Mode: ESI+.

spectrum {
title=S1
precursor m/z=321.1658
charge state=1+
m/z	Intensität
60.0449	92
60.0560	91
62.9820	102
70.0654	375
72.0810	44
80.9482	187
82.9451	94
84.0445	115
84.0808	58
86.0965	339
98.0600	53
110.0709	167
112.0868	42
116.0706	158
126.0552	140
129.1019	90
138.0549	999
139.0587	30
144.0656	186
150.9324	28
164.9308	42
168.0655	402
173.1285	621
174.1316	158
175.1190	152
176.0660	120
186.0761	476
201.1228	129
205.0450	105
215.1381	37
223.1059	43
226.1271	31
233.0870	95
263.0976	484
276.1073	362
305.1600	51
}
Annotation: Mass differences fit C2H7N to 276.1073. By mass alone: 173.1285 C8H17N2O2+, 144.0656 C6H10NO3+, 126.0552 C6H8NO2+, 116.0706 C5H10NO2+, 110.0709 C5H8N3+, 98.0600 C5H8NO+, 86.0965 C5H12N+, 84.0808 C5H10N+, 84.0445 C4H6NO+, 70.0654 C4H8N+, 60.0449 C2H6NO+. Eluted at 0.7 min.

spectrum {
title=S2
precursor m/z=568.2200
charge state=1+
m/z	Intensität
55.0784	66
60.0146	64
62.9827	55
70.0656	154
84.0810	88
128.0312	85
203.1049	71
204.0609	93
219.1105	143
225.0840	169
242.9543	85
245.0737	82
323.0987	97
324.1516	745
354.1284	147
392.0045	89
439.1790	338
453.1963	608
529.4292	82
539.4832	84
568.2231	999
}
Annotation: Mass differences fit C5H7NO3 to 439.1790. By mass alone: 84.0810 C5H10N+, 70.0656 C4H8N+. Eluted at 0.8 min.

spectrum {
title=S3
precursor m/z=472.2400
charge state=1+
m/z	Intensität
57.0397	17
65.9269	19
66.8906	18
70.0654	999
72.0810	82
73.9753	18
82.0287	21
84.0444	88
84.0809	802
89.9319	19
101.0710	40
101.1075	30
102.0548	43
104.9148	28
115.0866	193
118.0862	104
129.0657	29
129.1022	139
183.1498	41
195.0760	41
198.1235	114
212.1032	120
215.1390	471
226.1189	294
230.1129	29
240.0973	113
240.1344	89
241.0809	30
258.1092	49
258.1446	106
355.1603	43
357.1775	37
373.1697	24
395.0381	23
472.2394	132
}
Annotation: Likely formula C20H33N5O8 ([M+H]+, ion C20H34N5O8+). This scan alone may not settle the call. Eluted at 0.9 min.
Ranked candidates for C20H33N5O8 [M+H]+: CCC(C)C(NC(=O)C(CCC(=O)O)NC(=O)C1CCCN1)C(=O)NC(CC(N)=O)C(=O)O (in silico): 7% | CC(C)CC(NC(=O)C(CCC(=O)O)NC(=O)C1CCCN1)C(=O)NC(CC(N)=O)C(=O)O (in silico): 6% | something else: 87%
Fragment ions: 70.0654 = C4H8N+ | 72.0810 = C4H10N+ | 84.0444 = C4H6NO+ | 84.0809 = C5H10N+ | 102.0548 = C4H8NO2+ | 115.0866 = C5H11N2O+ | 118.0862 = C5H12NO2+ | 129.1022 = C6H13N2O+ | 183.1498 = C10H19N2O+ | 195.0760 = C9H11N2O3+ | 198.1235 = C9H16N3O2+ | 212.1032 = C9H14N3O3+ | 215.1390 = C10H19N2O3+ | 226.1189 = C10H16N3O3+ | 240.0973 = C10H14N3O4+ | 240.1344 = C11H18N3O3+ | 258.1092 = C10H16N3O5+ | 258.1446 = C11H20N3O4+ | 355.1603 = C15H23N4O6+ | 472.2394 = C20H34N5O8+ precursor

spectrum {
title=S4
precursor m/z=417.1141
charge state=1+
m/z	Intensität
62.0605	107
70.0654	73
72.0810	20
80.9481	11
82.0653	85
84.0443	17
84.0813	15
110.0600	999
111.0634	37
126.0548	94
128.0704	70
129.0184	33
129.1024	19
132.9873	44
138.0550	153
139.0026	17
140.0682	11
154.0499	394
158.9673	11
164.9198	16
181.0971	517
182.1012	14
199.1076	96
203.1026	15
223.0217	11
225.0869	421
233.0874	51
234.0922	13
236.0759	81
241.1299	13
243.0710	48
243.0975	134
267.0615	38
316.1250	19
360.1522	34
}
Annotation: Ranked ion formulas (unconfirmed): C16H21N2O11+ 0.82. If right, neutral C16H20N2O11, [M+H]+. Under C16H21N2O11+: peaks explained: 243.0975 C10H15N2O5+, 243.0710 C7H15O9+, 236.0759 C8H14NO7+, 225.0869 C10H13N2O4+, 199.1076 C9H15N2O3+, 181.0971 C9H13N2O2+, 154.0499 C7H8NO3+, 138.0550 C7H8NO2+, 132.9873 C2HN2O5+, 128.0704 C6H10NO2+, 126.0548 C6H8NO2+, 110.0600 C6H8NO+, 82.0653 C5H8N+, 70.0654 C4H8N+, 62.0605 C2H8NO+. Eluted at 0.7 min.

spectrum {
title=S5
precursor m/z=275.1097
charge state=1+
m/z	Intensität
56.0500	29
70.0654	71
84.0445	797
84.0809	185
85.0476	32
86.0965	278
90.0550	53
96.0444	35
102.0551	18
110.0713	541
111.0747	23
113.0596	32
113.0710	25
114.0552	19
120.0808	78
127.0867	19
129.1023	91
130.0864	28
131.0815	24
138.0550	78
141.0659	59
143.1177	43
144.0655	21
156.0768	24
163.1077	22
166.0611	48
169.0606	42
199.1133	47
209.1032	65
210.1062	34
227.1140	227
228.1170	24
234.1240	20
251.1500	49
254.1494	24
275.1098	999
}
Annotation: By mass alone: 169.0606 C7H9N2O3+, 143.1177 C7H15N2O+, 141.0659 C6H9N2O2+, 138.0550 C7H8NO2+, 129.1023 C6H13N2O+, 120.0808 C8H10N+, 110.0713 C5H8N3+, 90.0550 C3H8NO2+, 86.0965 C5H12N+, 84.0809 C5H10N+, 84.0445 C4H6NO+, 70.0654 C4H8N+. Ranked ion formulas (unconfirmed): C8H15N6O5+ 0.26. Eluted at 0.9 min.

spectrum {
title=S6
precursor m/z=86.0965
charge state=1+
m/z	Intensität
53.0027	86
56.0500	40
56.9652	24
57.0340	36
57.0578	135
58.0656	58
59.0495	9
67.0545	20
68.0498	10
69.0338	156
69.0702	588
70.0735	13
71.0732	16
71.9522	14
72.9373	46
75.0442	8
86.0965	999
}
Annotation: Likely formula C5H11N ([M+H]+, ion C5H12N+). Eluted at 0.8 min.
Ranked candidates for C5H11N [M+H]+: Piperidine, C1CCNCC1: 8% | pentan-2-imine, CCCC(C)=N: 4% | 2-Methylpyrrolidine, CC1CCCN1: 3% | something else: 85%
Fragment ions: 56.0500 = C3H6N+ | 58.0656 = C3H8N+ | 69.0702 = C5H9+ | 86.0965 = C5H12N+ precursor

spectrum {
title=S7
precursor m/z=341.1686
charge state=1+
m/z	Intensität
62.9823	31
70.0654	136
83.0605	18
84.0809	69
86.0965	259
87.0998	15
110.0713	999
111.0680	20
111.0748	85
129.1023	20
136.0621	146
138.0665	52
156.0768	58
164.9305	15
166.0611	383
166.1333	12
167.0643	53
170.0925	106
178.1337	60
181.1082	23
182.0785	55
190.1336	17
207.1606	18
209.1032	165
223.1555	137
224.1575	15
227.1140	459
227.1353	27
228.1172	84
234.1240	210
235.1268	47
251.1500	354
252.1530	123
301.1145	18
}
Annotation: By mass alone: 170.0925 C7H12N3O2+, 156.0768 C6H10N3O2+, 138.0665 C6H8N3O+, 110.0713 C5H8N3+, 86.0965 C5H12N+, 84.0809 C5H10N+, 70.0654 C4H8N+. Eluted at 0.8 min.

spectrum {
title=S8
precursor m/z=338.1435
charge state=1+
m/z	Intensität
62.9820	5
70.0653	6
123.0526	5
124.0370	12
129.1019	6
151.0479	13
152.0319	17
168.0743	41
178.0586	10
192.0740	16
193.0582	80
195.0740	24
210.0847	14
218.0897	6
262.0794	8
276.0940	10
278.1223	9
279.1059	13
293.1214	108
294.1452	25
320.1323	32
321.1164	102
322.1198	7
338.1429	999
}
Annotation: Tentatively N2-Acetyl-glutaminyl-glutamamide, CC(=O)NC(CCC(N)=O)C(=O)NC(CCC(N)=O)C(N)=O or a related isomer (C12H21N5O5, [M+Na]+). Likely class: Carboxylic acids and derivatives. Eluted at 0.8 min.
Ranked candidates for C12H21N5O5 [M+Na]+: N2-Acetyl-glutaminyl-glutamamide, CC(=O)NC(CCC(N)=O)C(=O)NC(CCC(N)=O)C(N)=O: 45% | something else: 55%
Fragment ions: 70.0653 = C4H8N+ | 123.0526 = C4H8N2NaO+ | 124.0370 = C4H7NNaO2+ | 129.1019 = C6H13N2O+ | 151.0479 = C5H8N2NaO2+ | 152.0319 = C5H7NNaO3+ | 168.0743 = C5H11N3NaO2+ | 178.0586 = C6H9N3NaO2+ | 192.0740 = C7H11N3NaO2+ | 193.0582 = C7H10N2NaO3+ | 195.0740 = C7H12N2NaO3+ | 210.0847 = C7H13N3NaO3+ | 218.0897 = C9H13N3NaO2+ | 262.0794 = C10H13N3NaO4+ | 278.1223 = C10H17N5NaO3+ | 279.1059 = C10H16N4NaO4+ | 293.1214 = C11H18N4NaO4+ | 320.1323 = C12H19N5NaO4+ | 321.1164 = C12H18N4NaO5+ | 338.1429 = C12H21N5NaO5+ precursor

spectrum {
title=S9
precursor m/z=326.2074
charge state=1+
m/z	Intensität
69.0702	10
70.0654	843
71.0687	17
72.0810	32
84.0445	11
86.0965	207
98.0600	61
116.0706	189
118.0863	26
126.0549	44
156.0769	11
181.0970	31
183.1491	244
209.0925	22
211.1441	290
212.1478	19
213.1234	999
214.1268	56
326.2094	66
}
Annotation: Tentatively Ile-Pro-Pro, CCC(C)C(N)C(=O)N1CCCC1C(=O)N1CCCC1C(=O)O or a related isomer (C16H27N3O4, [M+H]+). Likely class: Polypeptides. Eluted at 0.9 min.
Ranked candidates for C16H27N3O4 [M+H]+: Ile-Pro-Pro, CCC(C)C(N)C(=O)N1CCCC1C(=O)N1CCCC1C(=O)O: 57% | Leu-Pro-Pro, CC(C)CC(N)C(=O)N1CCCC1C(=O)N1CCCC1C(=O)O: 13% | something else: 30%
Fragment ions: 70.0654 = C4H8N+ | 86.0965 = C5H12N+ | 98.0600 = C5H8NO+ | 116.0706 = C5H10NO2+ | 126.0549 = C6H8NO2+ | 183.1491 = C10H19N2O+ | 211.1441 = C11H19N2O2+ | 213.1234 = C10H17N2O3+ | 326.2094 = C16H28N3O4+ precursor

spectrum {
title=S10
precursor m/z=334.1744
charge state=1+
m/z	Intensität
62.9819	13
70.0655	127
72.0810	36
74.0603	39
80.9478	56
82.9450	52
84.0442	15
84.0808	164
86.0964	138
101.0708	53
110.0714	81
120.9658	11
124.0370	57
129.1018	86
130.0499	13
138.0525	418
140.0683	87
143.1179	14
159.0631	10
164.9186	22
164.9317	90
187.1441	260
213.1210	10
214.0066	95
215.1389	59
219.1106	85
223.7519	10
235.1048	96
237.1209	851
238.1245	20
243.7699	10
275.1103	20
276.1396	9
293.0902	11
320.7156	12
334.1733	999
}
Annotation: Likely Val-pro-pro, CC(C)C(N)C(=O)N1CCCC1C(=O)N1CCCC1C(=O)O or a close isomer (C15H25N3O4, [M+Na]+). Eluted at 0.7 min.
Ranked candidates for C15H25N3O4 [M+Na]+: Val-pro-pro, CC(C)C(N)C(=O)N1CCCC1C(=O)N1CCCC1C(=O)O: 72% | something else: 28%
Fragment ions: 70.0655 = C4H8N+ | 72.0810 = C4H10N+ | 74.0603 = C3H8NO+ | 84.0808 = C5H10N+ | 86.0964 = C5H12N+ | 101.0708 = C4H9N2O+ | 110.0714 = C5H8N3+ | 124.0370 = C4H7NNaO2+ | 129.1018 = C6H13N2O+ | 138.0525 = C5H9NNaO2+ | 140.0683 = C5H11NNaO2+ | 187.1441 = C9H19N2O2+ | 215.1389 = C10H19N2O3+ | 219.1106 = C10H16N2NaO2+ | 235.1048 = C10H16N2NaO3+ | 237.1209 = C10H18N2NaO3+ | 334.1733 = C15H25N3NaO4+ precursor

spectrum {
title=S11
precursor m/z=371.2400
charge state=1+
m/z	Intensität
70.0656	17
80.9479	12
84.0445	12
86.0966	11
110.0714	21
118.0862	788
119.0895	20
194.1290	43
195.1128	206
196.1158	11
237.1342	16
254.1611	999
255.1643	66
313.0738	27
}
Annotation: By mass alone: 118.0862 C5H12NO2+. Eluted at 0.9 min.

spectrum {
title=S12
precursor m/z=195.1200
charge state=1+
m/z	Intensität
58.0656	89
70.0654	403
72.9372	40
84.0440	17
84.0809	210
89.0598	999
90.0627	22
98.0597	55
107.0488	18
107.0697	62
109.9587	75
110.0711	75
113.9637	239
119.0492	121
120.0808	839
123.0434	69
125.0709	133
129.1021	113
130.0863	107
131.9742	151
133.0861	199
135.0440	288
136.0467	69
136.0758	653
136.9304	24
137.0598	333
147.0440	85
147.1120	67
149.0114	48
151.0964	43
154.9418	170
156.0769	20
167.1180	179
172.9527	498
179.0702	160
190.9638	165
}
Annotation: By mass alone: 129.1021 C6H13N2O+, 84.0809 C5H10N+, 70.0654 C4H8N+. Eluted at 0.8 min.

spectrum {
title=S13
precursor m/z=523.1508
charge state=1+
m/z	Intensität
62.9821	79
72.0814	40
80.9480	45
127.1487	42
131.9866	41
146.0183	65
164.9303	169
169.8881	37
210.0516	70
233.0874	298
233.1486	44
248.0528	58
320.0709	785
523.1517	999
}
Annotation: Mass differences fit C8H13NO5 to 320.0709. By mass alone: 127.1487 C9H19+, 72.0814 C4H10N+. Eluted at 0.8 min.

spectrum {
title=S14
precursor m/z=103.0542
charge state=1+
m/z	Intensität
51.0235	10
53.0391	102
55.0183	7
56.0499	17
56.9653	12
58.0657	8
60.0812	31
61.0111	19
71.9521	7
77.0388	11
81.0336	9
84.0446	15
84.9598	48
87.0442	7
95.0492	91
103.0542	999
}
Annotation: Ion formula C8H7+; adduct and structure open. This scan alone may not settle the call. Eluted at 0.7 min.

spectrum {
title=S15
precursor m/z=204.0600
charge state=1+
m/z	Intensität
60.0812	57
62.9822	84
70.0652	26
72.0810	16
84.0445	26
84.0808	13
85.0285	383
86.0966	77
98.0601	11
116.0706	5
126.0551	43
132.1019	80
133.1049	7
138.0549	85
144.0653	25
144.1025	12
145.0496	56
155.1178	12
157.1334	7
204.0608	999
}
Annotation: By mass alone: 138.0549 C7H8NO2+, 126.0551 C6H8NO2+. Eluted at 0.8 min.

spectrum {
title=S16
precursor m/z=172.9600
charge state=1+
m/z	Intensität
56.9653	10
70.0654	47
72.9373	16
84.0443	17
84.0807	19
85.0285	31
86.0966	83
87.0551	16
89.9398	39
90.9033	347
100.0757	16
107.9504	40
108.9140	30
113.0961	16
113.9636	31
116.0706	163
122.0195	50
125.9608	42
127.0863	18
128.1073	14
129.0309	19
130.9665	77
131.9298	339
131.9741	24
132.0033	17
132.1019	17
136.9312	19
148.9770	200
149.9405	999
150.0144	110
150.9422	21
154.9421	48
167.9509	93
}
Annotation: Reads as inorganic or metal-containing ion. Eluted at 0.9 min.

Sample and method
Source given for the study: food fermentation metagenome
Mass spectrometer: Q Exactive
Study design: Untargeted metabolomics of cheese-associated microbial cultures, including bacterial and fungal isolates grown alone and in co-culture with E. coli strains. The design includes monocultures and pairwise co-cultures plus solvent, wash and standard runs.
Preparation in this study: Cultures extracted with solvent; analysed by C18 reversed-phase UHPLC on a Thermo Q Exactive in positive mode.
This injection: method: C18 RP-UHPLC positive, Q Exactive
Data set: cheese cultures - Jan 2018
Keywords: cheese, bacteria, fungi, untargeted
Repository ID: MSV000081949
